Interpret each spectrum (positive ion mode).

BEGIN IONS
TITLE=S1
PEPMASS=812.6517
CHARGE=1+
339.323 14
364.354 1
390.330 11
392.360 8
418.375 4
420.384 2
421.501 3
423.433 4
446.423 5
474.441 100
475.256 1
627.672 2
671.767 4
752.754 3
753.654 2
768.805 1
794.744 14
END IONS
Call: The ion is C47H91NO7P+. Class: Glycerophospholipids. This scan alone may not settle the call. Estimated probability 0.97. tR 3923 s.
Assigned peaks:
- m/z 474.441 C32H58O2+•

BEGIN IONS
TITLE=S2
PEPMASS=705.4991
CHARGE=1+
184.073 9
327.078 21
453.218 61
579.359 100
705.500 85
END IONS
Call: Ion formula probably C45H70O4P+. This scan alone may not settle the call. Estimated probability 0.71. tR 3887 s.
Structure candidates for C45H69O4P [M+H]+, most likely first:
- tris(4-nonylphenyl) phosphate, CCCCCCCCCc1ccc(OP(=O)(Oc2ccc(CCCCCCCCC)cc2)Oc2ccc(CCCCCCCCC)cc2)cc1, p=5%
- tris(2-nonylphenyl) phosphate, CCCCCCCCCc1ccccc1OP(=O)(Oc1ccccc1CCCCCCCCC)Oc1ccccc1CCCCCCCCC, p=5%
- something else, p=90%
Assigned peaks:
- m/z 327.078 C18H16O4P+
- m/z 453.218 C27H34O4P+
- m/z 579.359 C36H52O4P+
- m/z 705.500 C45H70O4P+ precursor

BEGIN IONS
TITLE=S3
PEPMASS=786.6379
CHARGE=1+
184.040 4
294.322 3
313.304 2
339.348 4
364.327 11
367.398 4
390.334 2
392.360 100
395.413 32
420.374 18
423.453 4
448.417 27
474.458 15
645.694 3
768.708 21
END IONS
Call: The ion is C45H89NO7P+. This scan alone may not settle the call. tR 3919 s.

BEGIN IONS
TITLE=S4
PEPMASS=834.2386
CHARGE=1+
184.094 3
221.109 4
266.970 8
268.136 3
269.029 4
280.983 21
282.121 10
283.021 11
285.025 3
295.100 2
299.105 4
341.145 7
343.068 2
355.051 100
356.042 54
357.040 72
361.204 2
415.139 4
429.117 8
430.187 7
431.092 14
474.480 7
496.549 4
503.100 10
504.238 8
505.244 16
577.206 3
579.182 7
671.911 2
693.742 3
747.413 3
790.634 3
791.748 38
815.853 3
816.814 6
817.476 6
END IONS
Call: Likely siloxane background ion. This scan alone may not settle the call. Estimated probability 0.93. tR 3913 s.

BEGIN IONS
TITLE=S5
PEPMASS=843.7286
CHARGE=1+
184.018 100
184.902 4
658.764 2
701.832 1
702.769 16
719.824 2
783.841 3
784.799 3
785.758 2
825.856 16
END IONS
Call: Ion formula probably C49H100N2O6P+. This scan alone may not settle the call. tR 3903 s.

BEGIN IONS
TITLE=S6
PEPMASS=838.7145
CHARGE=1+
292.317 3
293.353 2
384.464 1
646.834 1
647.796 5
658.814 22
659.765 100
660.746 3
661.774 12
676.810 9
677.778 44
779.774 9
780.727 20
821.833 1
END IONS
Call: The ion is C50H96NO8+. This scan alone may not settle the call. Much of the strong signal is not assigned to this ion. tR 3871 s.

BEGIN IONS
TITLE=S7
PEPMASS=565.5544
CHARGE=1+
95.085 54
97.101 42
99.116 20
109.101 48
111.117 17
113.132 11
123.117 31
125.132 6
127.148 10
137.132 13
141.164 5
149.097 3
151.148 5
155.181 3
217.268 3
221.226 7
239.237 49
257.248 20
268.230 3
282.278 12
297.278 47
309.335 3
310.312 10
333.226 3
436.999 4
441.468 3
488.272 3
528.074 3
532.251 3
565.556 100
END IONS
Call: Ion formula probably C37H73O3+. This ion alone may not settle the call. Estimated probability 0.66. tR 3916 s.
Assigned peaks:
- m/z 95.085 C7H11+
- m/z 97.101 C7H13+
- m/z 99.116 C7H15+
- m/z 109.101 C8H13+
- m/z 111.117 C8H15+
- m/z 113.132 C8H17+
- m/z 123.117 C9H15+
- m/z 125.132 C9H17+
- m/z 127.148 C9H19+
- m/z 137.132 C10H17+
- m/z 141.164 C10H21+
- m/z 151.148 C11H19+
- m/z 221.226 C16H29+
- m/z 239.237 C16H31O+
- m/z 257.248 C16H33O2+
- m/z 297.278 C19H37O2+
- m/z 441.468 C29H61O2+
- m/z 565.556 C37H73O3+ precursor

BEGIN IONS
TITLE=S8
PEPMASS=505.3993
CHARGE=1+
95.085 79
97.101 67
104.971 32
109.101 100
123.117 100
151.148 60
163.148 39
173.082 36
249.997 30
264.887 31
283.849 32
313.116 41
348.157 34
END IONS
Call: Ion formula probably C30H53N2O4+. Estimated probability 0.65. tR 3886 s.
Assigned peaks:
- m/z 95.085 C7H11+
- m/z 97.101 C7H13+
- m/z 109.101 C8H13+
- m/z 123.117 C9H15+
- m/z 151.148 C11H19+
- m/z 163.148 C12H19+
- m/z 173.082 C8H13O4+

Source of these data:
Organism or sample type: Homo sapiens
MS platform: LTQ Orbitrap Velos
Study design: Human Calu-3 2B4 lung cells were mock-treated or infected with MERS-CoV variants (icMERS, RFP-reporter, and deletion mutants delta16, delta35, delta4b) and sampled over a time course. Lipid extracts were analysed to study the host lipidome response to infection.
Sample: time: 0 hours; method: lipidomics, positive mode; treatment: MERS-CoV delta35 mutant infection; material: Calu-3 2B4 cells
Project: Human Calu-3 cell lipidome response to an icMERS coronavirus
